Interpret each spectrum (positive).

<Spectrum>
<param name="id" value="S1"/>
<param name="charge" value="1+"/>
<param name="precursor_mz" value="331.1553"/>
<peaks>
<ion mz="331.154" I="7" annotation="precursor"/>
<ion mz="285.900" I="4"/>
<ion mz="268.874" I="4"/>
<ion mz="238.097" I="17" annotation="C14H12N3O+ loss of C6H7N"/>
<ion mz="213.121" I="15"/>
<ion mz="212.118" I="100" annotation="C13H14N3+"/>
<ion mz="195.092" I="17" annotation="C13H11N2+"/>
<ion mz="166.985" I="9"/>
<ion mz="137.071" I="11" annotation="C7H9N2O+"/>
<ion mz="119.060" I="39" annotation="C7H7N2+"/>
<ion mz="116.053" I="6"/>
<ion mz="98.985" I="63"/>
<ion mz="94.065" I="32" annotation="C6H8N+"/>
<ion mz="89.060" I="5"/>
<ion mz="88.022" I="6"/>
<ion mz="84.960" I="13"/>
<ion mz="81.070" I="4"/>
<ion mz="57.070" I="4" annotation="C4H9+"/>
</peaks>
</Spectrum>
Tentative composition C20H19N4O+. Likely class: Benzene and substituted derivatives. Estimated probability 0.69. Eluted at 2162 s.
Possible structures for C20H18N4O [M+H]+ (probability): 1-(N,N'-diphenylcarbamimidoyl)-3-phenylurea, O=C(NC(=Nc1ccccc1)Nc1ccccc1)Nc1ccccc1 34%; something else 66%

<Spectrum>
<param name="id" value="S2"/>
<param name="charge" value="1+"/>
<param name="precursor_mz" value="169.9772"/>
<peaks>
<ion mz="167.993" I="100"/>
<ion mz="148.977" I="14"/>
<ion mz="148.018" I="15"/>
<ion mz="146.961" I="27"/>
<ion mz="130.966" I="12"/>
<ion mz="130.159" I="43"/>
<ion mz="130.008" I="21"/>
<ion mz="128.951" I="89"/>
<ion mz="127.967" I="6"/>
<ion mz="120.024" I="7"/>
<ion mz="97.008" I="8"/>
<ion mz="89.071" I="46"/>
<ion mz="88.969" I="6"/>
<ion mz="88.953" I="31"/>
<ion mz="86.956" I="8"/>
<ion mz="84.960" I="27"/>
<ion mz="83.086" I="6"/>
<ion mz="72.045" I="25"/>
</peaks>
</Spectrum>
Reads as inorganic or metal-containing ion. Estimated probability 0.80. Eluted at 2164 s.

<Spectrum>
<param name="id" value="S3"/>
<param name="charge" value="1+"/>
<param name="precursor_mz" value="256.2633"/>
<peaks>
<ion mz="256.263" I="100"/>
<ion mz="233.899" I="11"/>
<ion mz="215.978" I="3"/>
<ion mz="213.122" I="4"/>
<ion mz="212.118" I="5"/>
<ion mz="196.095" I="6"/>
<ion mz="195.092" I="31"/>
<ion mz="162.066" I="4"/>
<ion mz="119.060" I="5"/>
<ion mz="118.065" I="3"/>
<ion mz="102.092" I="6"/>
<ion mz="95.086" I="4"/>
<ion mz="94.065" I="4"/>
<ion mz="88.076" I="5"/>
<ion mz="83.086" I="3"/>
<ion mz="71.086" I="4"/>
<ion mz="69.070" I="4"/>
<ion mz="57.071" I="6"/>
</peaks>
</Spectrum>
Ion C16H34NO+, likely [M+H]+ of C16H33NO; structure open. Eluted at 2165 s.

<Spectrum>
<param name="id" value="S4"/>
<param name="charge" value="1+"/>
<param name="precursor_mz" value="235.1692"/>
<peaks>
<ion mz="235.169" I="100" annotation="precursor"/>
<ion mz="233.153" I="1"/>
<ion mz="219.138" I="1"/>
<ion mz="213.011" I="2"/>
<ion mz="195.090" I="1"/>
<ion mz="190.988" I="1"/>
<ion mz="180.110" I="3"/>
<ion mz="179.106" I="23" annotation="C11H15O2+ loss of C4H8"/>
<ion mz="172.977" I="6"/>
<ion mz="154.967" I="3"/>
<ion mz="131.951" I="1"/>
<ion mz="125.964" I="2"/>
<ion mz="123.044" I="1" annotation="C7H7O2+"/>
<ion mz="109.959" I="1"/>
<ion mz="104.071" I="1"/>
<ion mz="83.086" I="1" annotation="C6H11+"/>
<ion mz="81.070" I="1" annotation="C6H9+"/>
<ion mz="57.071" I="17" annotation="C4H9+"/>
</peaks>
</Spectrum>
Tentatively 3,5-Ditert-butyl-4-hydroxybenzaldehyde, CC(C)(C)c1cc(C=O)cc(C(C)(C)C)c1O or a related isomer (C15H22O2, [M+H]+). Estimated probability 0.54. Eluted at 2166 s.
Possible structures for C15H22O2 [M+H]+ (probability): 3,5-Ditert-butyl-4-hydroxybenzaldehyde, CC(C)(C)c1cc(C=O)cc(C(C)(C)C)c1O 41%; 3,5-Di-tert-butylsalicylaldehyde, CC(C)(C)c1cc(C=O)c(O)c(C(C)(C)C)c1 6%; something else 53%

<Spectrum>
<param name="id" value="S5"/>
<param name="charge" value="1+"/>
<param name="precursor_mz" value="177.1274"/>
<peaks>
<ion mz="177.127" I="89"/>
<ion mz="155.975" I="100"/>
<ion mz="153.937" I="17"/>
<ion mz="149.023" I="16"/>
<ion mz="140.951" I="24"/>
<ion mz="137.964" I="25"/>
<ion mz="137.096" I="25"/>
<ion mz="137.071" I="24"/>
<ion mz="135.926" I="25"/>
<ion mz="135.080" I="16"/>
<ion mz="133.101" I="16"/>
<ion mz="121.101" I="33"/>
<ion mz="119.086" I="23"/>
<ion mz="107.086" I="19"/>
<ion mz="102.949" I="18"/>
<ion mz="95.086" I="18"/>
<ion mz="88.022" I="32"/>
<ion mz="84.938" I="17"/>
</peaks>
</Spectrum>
Ion C12H17O+, likely [M+H]+ of C12H16O; structure open. Much of the strong signal is not assigned to this ion. Eluted at 2171 s.

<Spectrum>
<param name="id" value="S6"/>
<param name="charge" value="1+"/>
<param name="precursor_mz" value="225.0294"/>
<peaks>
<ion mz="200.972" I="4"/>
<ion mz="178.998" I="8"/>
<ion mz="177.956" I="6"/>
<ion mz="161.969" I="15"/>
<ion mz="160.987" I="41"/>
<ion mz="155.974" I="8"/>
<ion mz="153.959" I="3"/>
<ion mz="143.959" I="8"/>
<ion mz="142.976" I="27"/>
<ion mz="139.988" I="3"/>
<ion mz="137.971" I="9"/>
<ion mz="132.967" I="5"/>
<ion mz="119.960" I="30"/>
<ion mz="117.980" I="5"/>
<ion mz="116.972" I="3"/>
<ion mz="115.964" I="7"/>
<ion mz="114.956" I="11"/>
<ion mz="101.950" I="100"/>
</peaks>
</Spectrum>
Reads as inorganic or metal-containing ion. Estimated probability 0.80. Eluted at 2173 s.

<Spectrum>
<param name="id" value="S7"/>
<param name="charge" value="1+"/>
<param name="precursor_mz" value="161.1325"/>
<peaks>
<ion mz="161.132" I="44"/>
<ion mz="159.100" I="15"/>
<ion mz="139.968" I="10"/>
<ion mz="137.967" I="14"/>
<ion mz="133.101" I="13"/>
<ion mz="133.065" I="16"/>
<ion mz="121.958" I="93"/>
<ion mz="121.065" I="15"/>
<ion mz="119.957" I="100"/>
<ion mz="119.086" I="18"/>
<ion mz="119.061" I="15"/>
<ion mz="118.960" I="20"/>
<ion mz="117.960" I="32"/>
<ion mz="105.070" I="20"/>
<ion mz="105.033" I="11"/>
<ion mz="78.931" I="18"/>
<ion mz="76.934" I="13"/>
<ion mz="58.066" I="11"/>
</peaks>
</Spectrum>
Tentative composition C12H17+. The call may need more than this one scan. Much of the strong signal is not assigned to this ion. Eluted at 2174 s.

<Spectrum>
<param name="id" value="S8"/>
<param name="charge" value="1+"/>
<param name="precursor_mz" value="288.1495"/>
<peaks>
<ion mz="288.149" I="100" annotation="precursor"/>
<ion mz="286.309" I="4"/>
<ion mz="235.895" I="5"/>
<ion mz="196.095" I="9"/>
<ion mz="195.092" I="68" annotation="C13H11N2+ loss of C6H7N"/>
<ion mz="119.994" I="16"/>
<ion mz="95.086" I="3"/>
<ion mz="94.066" I="6" annotation="C6H8N+"/>
<ion mz="88.022" I="2"/>
<ion mz="57.070" I="3"/>
<ion mz="56.965" I="2"/>
</peaks>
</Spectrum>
Tentatively Triphenylguanidine, c1ccc(N=C(Nc2ccccc2)Nc2ccccc2)cc1 or a related isomer (C19H17N3, [M+H]+). Estimated probability 0.53. Eluted at 2177 s.
Possible structures for C19H17N3 [M+H]+ (probability): Triphenylguanidine, c1ccc(N=C(Nc2ccccc2)Nc2ccccc2)cc1 12%; C.I. Basic Red 9, N=C1C=CC(=C(c2ccc(N)cc2)c2ccc(N)cc2)C=C1 6%; something else 82%

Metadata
Source: Nelumbo nucifera
Mass spectrometer: Q Exactive
Study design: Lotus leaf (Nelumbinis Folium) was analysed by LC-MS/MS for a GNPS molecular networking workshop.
Sample: method: Q Exactive; material: leaf
Data set: Workshop molecular network
Keywords: Lotus leaf (Nelumbinis Folium), GNPS
